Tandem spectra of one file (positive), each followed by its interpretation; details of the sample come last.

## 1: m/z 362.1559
strong (>30%): 263.0875 [C9H15N2O7+ loss of C5H9NO] 86.0958 [C5H12N+] 84.0809 [C5H10N+] 84.0440 [C4H6NO+] 72.0801 [C4H10N+]
medium (5-30%): 248.0875 [C8H14N3O6+ loss of C6H10O2] 231.0604 [C8H11N2O6+ loss of C6H13NO2] 217.0821 [C8H13N2O5+ loss of C6H11NO3] 215.1018 [C9H15N2O4+ loss of C5H9NO4] 199.0717 [C8H11N2O4+ loss of C6H13NO4] 187.1097 152.0567 148.0603 [C5H10NO4+] 133.0606 [C4H9N2O3+] 130.0501 [C5H8NO3+] 129.1020 [C6H13N2O+] 117.1031 [C5H13N2O+] 110.0709 [C5H8N3+] 102.0547 [C4H8NO2+] 88.0392 [C3H6NO2+] 87.0989 74.0235 [C2H4NO2+] 73.0840 70.0647 [C4H8N+] 70.0280 [C3H4NO+] 69.0697 [C5H9+] 56.0491 [C3H6N+] 55.0537 [C4H7+]
Interpretation: Tentatively Val-Asp-Glu, CC(C)C(N)C(=O)NC(CC(=O)O)C(=O)NC(CCC(=O)O)C(=O)O or a related isomer (C14H23N3O8, [M+H]+). (p = 0.52). Eluted at 1.9 min.
Ranked candidates for C14H23N3O8 [M+H]+: Val-Asp-Glu, CC(C)C(N)C(=O)NC(CC(=O)O)C(=O)NC(CCC(=O)O)C(=O)O, p=0.26; CC(C)C(N)C(=O)NC(CC(=O)NC(CCC(=O)O)C(=O)O)C(=O)O (in silico), p=0.04; none of these, p=0.70

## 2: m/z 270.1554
strong (>30%): 252.1447 [C11H18N5O2+ loss of H2O] 211.1073 [C10H15N2O3+ loss of CH5N3] 193.0981 [C10H13N2O2+ loss of CH7N3O] 136.0755 [C8H10NO+ loss of C3H10N4O2] 70.0651 [C4H8N+] 60.0440 [C2H6NO+]
medium (5-30%): 270.1572 [precursor] 235.1171 192.1126 [C10H14N3O+ loss of CH6N2O2] 183.1514 182.0816 [C9H12NO3+ loss of C2H8N4] 166.0853 166.0604 [C7H8N3O2+ loss of C4H12N2O] 165.0654 [C8H9N2O2+ loss of C3H11N3O] 165.0542 137.0705 [C7H9N2O+ loss of C4H11N3O2] 125.0706 [C6H9N2O+ loss of C5H11N3O2] 123.0437 [C7H7O2+ loss of C4H13N5O] 110.0722 [C5H8N3+ loss of C6H12N2O3] 98.0598 [C5H8NO+ loss of C6H12N4O2] 96.0454 [C5H6NO+ loss of C6H14N4O2] 95.0590 94.0681 93.0436 91.0537 [C7H7+ loss of C4H13N5O3] 86.0601 [C4H8NO+ loss of C7H12N4O2] 84.0802 [C5H10N+ loss of C6H10N4O3] 84.0431
Interpretation: Ion formula probably C11H20N5O3+. (p = 0.73). Eluted at 3.0 min.

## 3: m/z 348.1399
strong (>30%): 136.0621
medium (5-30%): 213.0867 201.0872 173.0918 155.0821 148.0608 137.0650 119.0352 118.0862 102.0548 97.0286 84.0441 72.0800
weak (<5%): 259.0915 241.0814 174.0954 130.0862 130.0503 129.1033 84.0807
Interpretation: Composition C13H22N3O8+; not identified further. A better scan would help confirm this. Eluted at 1.5 min.

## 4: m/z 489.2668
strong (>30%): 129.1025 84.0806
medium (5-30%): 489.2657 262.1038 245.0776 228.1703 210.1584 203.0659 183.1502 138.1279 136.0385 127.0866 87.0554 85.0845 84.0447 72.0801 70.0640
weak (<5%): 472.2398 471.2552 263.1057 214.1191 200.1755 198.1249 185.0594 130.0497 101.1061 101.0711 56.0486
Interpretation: By mass alone: 138.1279 C9H16N+, 129.1025 C6H13N2O+, 127.0866 C6H11N2O+, 87.0554 C3H7N2O+, 84.0806 C5H10N+, 84.0447 C4H6NO+, 72.0801 C4H10N+. Commonly read as 84.0806 (lysine or pipecolate immonium), though other structures fit. Ranked ion formulas (unconfirmed): C23H38N4NaO6+ (85% of fragment height). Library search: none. Eluted at 1.6 min.

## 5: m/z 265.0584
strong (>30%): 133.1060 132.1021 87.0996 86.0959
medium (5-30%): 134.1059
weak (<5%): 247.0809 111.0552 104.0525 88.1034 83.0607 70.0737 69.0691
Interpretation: By mass alone: 132.1021 C6H14NO2+, 86.0959 C5H12N+. Commonly read as 86.0959 (leucine or isoleucine immonium), though other structures fit. No confident formula. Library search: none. Eluted at 2.1 min.

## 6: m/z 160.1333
strong (>30%): 160.1331 [precursor] 101.0602 [C5H9O2+ loss of C3H9N] 83.0484 [C5H7O+ loss of C3H11NO] 60.0802 [C3H10N+ loss of C5H8O2] 55.0541 [C4H7+ loss of C4H11NO2]
medium (5-30%): 102.0639 100.0780 84.0803 [C5H10N+ loss of C3H8O2] 79.0219 70.0651 [C4H8N+ loss of C4H10O2] 59.0490 [C3H7O+ loss of C5H11NO] 58.0644 [C3H8N+ loss of C5H10O2] 57.0331 [C3H5O+ loss of C5H13NO] 56.0562 56.0477
weak (<5%): 125.0606 114.0919 113.0713 100.0226 99.0539 96.0799 85.0839 84.0521 81.0156 73.0403 68.0379 60.0442 59.0733
Interpretation: [M]+ of C8H18NO2; best candidate, uncertain: 5-Aminovaleric acid betaine, C[N+](C)(C)CCCCC(=O)[O-]. (p = 0.66). Eluted at 1.5 min.
Ranked candidates for C8H17NO2 [M]+: 5-Aminovaleric acid betaine, C[N+](C)(C)CCCCC(=O)[O-], p=0.66; 4-aminovaleric acid betaine, CC(CCC(=O)[O-])[N+](C)(C)C, p=0.05; none of these, p=0.29

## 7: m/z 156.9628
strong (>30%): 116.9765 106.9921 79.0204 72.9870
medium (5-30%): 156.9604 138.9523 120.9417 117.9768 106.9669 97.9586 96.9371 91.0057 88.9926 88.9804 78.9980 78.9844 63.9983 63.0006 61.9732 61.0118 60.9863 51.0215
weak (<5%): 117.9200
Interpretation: Neutral losses: H2O to 138.9523, 2 H2O to 120.9417. No confident formula. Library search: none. Eluted at 0.6 min.

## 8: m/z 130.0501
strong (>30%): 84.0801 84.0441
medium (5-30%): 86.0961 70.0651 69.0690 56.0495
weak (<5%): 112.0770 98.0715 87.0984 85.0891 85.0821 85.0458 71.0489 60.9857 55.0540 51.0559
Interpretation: Composition C5H8NO3+; not identified further. Much of the strong signal is not assigned to this ion. Eluted at 1.8 min.

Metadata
Organism: Pseudomonas aeruginosa
MS platform: timsTOF Pro
Sample metadata: medium: LB medium; time: grown to OD600 about 2; extract: methanol; method: reversed-phase C18 LC-MS, ESI positive, timsTOF Pro; strain: isolate ESP088; material: bacterial cell pellet
Data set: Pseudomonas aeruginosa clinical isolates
Tags: Pseudomonas aeruginosa
